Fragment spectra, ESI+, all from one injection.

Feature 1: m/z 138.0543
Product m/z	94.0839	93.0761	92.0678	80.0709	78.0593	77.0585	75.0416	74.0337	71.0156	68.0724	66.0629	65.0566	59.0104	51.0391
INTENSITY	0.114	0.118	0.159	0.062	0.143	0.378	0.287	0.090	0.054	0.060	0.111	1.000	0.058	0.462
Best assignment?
Best ion formula, uncertain: C7H8NO2+. Some main peaks are unassigned, so the spectrum may be mixed. Retention 0.8 min.

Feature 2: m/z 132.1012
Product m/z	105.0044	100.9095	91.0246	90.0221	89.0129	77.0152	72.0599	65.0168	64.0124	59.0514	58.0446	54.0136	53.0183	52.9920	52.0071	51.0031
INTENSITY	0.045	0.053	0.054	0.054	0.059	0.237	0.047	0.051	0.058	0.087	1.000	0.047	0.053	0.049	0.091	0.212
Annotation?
Ion formula C6H14NO2+; adduct and structure open. A better scan would help confirm this. Some main peaks are unassigned, so the spectrum may be mixed. Retention 0.8 min.

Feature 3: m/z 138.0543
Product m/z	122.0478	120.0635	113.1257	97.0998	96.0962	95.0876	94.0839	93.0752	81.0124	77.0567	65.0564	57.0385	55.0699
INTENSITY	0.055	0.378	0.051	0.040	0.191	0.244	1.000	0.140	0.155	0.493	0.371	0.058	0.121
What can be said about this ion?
Best ion formula, uncertain: C7H8NO2+. Retention 0.9 min.

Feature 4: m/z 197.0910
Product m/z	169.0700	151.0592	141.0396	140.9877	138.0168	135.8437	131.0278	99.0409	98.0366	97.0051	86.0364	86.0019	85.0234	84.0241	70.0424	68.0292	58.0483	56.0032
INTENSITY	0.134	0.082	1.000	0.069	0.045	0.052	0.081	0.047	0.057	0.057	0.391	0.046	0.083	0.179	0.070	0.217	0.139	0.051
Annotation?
Ion formula C9H13N2O3+; adduct and structure open. A better scan would help confirm this. Retention 0.8 min.

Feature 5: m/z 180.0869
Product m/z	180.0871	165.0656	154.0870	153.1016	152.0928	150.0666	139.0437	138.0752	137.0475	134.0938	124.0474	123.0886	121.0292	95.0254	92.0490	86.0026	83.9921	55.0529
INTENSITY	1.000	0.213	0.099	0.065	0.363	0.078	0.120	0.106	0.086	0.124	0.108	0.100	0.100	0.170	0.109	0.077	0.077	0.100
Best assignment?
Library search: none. No confident formula. Precursor loses CO to 152.0928. Small ions: 55.0529 C4H7+. Retention 0.8 min.

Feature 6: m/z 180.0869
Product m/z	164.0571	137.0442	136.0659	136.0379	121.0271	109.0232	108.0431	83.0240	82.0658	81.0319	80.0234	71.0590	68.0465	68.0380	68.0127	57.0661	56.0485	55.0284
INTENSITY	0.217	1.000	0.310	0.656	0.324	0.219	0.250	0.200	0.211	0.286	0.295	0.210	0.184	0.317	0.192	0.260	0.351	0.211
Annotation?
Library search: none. Formula candidates: C7H10N5O+ (score 0.84, explains 78%). Top candidate: [M+H]+ of C7H9N5O. Under C7H10N5O+: assigned ions: 164.0571 C6H6N5O+, 137.0442 C5H5N4O+, 83.0240 C3H3N2O+, 82.0658 C5H8N+, 80.0234 C3H2N3+, 71.0590 C3H7N2+, 68.0127 C3H2NO+, 56.0485 C3H6N+, 55.0284 C2H3N2+. Retention 0.7 min.

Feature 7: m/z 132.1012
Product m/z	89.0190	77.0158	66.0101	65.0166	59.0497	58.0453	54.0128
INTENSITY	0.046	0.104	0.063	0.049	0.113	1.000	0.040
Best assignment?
Ion formula C6H14NO2+; adduct and structure open. A better scan would help confirm this. Some main peaks are unassigned, so the spectrum may be mixed. Retention 0.8 min.

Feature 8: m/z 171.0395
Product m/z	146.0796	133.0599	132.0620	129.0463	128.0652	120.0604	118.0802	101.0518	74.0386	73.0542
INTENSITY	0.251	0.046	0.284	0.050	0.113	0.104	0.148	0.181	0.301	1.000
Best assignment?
Best ion formula, uncertain: C9H8NaO2+. This ion alone may not settle the call. Some main peaks are unassigned, so the spectrum may be mixed. Retention 0.9 min.

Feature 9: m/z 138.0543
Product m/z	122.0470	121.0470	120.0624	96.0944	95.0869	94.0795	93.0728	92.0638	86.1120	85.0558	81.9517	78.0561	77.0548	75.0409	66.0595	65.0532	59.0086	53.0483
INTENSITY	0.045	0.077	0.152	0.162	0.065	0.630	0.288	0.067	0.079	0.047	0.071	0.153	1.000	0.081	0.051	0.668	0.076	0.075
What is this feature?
Best ion formula, uncertain: C7H8NO2+. A better scan would help confirm this. Some main peaks are unassigned, so the spectrum may be mixed. Retention 0.9 min.

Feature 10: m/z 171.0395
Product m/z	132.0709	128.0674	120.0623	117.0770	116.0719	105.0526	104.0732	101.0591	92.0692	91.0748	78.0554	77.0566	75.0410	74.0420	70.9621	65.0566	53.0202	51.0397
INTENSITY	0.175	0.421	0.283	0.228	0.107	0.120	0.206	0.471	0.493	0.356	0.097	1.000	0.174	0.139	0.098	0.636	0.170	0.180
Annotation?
Best ion formula, uncertain: C9H8NaO2+. This ion alone may not settle the call. Some main peaks are unassigned, so the spectrum may be mixed. Retention 0.9 min.

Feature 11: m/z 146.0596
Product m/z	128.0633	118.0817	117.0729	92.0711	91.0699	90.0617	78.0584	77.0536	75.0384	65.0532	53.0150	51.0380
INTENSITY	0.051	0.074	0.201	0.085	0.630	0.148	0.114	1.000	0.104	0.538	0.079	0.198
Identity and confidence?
Ion formula C9H8NO+; adduct and structure open. A better scan would help confirm this. Some main peaks are unassigned, so the spectrum may be mixed. Retention 0.9 min.

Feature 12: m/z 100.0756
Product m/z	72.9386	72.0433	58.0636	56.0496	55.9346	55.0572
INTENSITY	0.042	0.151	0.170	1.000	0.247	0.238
ion	-	C3H6NO+ loss of C2H4	C3H8N+ loss of C2H2O	C3H6N+ loss of C2H4O	-	-
What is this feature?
C5H10NO+; most likely C5H9NO as [M+H]+. No structure assigned. A better scan would help confirm this. Estimated probability 0.70. Retention 0.7 min.

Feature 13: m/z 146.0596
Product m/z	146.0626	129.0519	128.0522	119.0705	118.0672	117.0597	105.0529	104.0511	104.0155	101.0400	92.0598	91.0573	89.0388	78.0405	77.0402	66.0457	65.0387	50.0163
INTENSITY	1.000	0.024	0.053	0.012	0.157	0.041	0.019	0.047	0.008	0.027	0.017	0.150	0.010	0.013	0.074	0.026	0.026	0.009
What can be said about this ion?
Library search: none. No confident formula. Small ions: 89.0388 C7H5+, 65.0387 C5H5+. Retention 0.9 min.

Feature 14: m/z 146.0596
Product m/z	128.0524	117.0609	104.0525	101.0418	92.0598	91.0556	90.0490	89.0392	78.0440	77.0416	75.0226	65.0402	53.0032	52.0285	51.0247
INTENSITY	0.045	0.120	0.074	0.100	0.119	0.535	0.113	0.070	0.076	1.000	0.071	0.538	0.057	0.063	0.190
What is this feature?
Ion formula C9H8NO+; adduct and structure open. A better scan would help confirm this. Some main peaks are unassigned, so the spectrum may be mixed. Retention 0.9 min.

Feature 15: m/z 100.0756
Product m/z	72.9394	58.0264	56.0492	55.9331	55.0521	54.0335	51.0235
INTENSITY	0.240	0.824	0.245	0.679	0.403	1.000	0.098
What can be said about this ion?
Ion formula C5H10NO+; adduct and structure open. Possibly formed in the source. Some main peaks are unassigned, so the spectrum may be mixed. Retention 0.7 min.

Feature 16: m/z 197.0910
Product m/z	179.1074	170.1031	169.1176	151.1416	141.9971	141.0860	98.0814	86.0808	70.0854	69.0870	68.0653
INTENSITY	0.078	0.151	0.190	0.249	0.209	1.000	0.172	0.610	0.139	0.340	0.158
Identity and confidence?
Ion formula C9H13N2O3+; adduct and structure open. A better scan would help confirm this. Retention 0.8 min.

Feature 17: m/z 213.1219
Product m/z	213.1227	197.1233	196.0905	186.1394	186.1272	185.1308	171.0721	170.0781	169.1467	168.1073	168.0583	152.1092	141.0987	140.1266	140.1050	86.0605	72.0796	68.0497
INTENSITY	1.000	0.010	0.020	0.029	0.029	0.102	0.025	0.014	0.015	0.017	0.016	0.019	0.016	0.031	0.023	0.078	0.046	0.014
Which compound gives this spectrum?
Ion formula C10H17N2O3+; adduct and structure open. A better scan would help confirm this. Retention 0.7 min.

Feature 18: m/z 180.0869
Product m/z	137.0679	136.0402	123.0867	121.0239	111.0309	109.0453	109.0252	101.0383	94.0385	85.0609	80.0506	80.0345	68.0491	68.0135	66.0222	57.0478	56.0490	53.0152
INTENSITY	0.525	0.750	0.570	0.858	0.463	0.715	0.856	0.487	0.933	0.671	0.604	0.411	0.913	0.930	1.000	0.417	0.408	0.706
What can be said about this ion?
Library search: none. No confident formula. Small ions: 80.0506 C5H6N+, 56.0490 C3H6N+. Retention 0.8 min.

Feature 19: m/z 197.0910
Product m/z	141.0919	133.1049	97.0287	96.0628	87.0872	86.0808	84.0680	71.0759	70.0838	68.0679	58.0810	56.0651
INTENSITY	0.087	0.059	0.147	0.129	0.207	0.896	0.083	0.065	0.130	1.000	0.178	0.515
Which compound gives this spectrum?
Best ion formula, uncertain: C9H13N2O3+. A better scan would help confirm this. Some main peaks are unassigned, so the spectrum may be mixed. Retention 0.8 min.

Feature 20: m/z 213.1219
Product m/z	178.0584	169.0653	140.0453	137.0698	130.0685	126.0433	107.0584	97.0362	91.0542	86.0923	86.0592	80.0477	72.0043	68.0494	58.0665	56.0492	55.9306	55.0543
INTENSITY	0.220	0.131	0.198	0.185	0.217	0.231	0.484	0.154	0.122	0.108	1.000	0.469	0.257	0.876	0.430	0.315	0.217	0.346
ion	-	-	-	C7H9N2O+ loss of C3H8O2	-	-	C6H7N2+	-	C7H7+	-	C4H8NO+	C5H6N+	-	C4H6N+	C3H8N+	C3H6N+	-	C4H7+
What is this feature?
Best ion formula, uncertain: C10H17N2O3+. Estimated probability 0.57. Retention 0.8 min.

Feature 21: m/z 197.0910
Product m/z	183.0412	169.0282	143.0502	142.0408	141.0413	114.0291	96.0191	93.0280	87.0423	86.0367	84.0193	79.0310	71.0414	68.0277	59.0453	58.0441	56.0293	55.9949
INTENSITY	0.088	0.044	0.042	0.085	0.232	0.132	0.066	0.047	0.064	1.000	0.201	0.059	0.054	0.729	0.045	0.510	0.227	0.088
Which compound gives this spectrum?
Ion formula C9H13N2O3+; adduct and structure open. A better scan would help confirm this. Estimated probability 0.97. Retention 0.8 min.
Ranked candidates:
- CC=C1NC(=O)C2CC(O)CN2C1=O as [M+H]+ (in silico): 0.10
- O=C1NC(CCO)C(=O)N2CC(O)CC12 as [M+H-H2O]+: 0.05
- none of these: 0.85

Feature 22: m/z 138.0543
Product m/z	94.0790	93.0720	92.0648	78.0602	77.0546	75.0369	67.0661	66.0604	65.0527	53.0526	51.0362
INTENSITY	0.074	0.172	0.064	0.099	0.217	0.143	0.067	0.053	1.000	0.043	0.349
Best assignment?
Best ion formula, uncertain: C7H8NO2+. Some main peaks are unassigned, so the spectrum may be mixed. Retention 0.9 min.

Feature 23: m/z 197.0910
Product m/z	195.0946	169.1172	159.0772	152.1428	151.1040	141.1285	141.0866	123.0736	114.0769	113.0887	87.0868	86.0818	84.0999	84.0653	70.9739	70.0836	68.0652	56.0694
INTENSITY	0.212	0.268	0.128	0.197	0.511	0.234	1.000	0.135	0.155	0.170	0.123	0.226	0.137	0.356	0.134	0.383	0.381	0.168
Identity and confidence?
Best ion formula, uncertain: C9H13N2O3+. A better scan would help confirm this. Retention 0.8 min.

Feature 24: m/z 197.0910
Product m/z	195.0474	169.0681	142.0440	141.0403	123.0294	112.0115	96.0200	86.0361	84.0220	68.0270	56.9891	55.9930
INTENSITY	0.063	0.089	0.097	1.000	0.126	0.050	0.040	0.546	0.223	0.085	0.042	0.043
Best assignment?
Best ion formula, uncertain: C9H13N2O3+. A better scan would help confirm this. Estimated probability 0.81. Retention 0.8 min.

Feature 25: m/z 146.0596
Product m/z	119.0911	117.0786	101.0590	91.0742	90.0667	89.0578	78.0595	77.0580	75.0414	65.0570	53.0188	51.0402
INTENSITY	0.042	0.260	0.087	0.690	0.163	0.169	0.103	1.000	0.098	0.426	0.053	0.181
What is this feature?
Ion formula C9H8NO+; adduct and structure open. A better scan would help confirm this. Some main peaks are unassigned, so the spectrum may be mixed. Retention 0.9 min.

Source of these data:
Species: Antarctic bacteria
Mass spectrometer: Agilent QTOF
Study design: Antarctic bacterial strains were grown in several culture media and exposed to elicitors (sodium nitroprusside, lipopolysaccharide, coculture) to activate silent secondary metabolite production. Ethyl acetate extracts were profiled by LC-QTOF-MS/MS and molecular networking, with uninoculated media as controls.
Medium: M1
Treatment: sodium nitroprusside (SNP)
Project: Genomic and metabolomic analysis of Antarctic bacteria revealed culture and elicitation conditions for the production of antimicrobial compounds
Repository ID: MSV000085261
